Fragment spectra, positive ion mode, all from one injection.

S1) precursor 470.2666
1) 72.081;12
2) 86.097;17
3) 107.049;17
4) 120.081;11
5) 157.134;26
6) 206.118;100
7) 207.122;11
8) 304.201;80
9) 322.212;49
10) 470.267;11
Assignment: Ion formula probably C26H36N3O5+. RT 2.7 min.
Peak assignments: 72.081 = C4H10N+; 86.097 = C5H12N+; 107.049 = C7H7O+; 120.081 = C8H10N+; 157.134 = C8H17N2O+; 206.118 = C12H16NO2+; 304.201 = C17H26N3O2+; 322.212 = C17H28N3O3+; 470.267 = C26H36N3O5+ precursor
Structure candidates for C26H35N3O5 [M+H]+, most likely first: O=CNCCCCN(CCCNC(=O)CCc1ccc(O)cc1)C(=O)CCc1ccc(O)cc1 (in silico), p=13%; none of these, p=87%

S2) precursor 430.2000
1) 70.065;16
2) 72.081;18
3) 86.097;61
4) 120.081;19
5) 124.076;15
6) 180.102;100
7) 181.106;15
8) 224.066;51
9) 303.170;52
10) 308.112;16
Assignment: Small ions: 124.076 C7H10NO+, 120.081 C8H10N+, 86.097 C5H12N+, 72.081 C4H10N+, 70.065 C4H8N+. Candidate ion formulas, none certain: C19H32N3O6S+ (89% of fragment height). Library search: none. RT 2.7 min.

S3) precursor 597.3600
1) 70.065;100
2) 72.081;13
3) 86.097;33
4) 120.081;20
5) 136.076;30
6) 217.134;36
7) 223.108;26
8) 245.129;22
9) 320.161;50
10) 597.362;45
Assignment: Small ions: 120.081 C8H10N+, 86.097 C5H12N+, 72.081 C4H10N+, 70.065 C4H8N+. No confident formula. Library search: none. RT 2.8 min.

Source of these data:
Organism: Mus musculus
Acquired on: Q Exactive
Preparation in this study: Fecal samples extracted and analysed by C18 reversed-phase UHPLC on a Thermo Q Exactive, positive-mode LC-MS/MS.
Material: feces
Latitude and longitude as deposited: 42.06 N, 87.67 W
Treatment: control (no sleep disruption)
Medium: high-fat diet
Time: day 4 of sleep disruption
Method: C18 RP UHPLC, Q Exactive, positive mode
Strain: C57BL/6N
Data set: ONR MouseStudy
Accession: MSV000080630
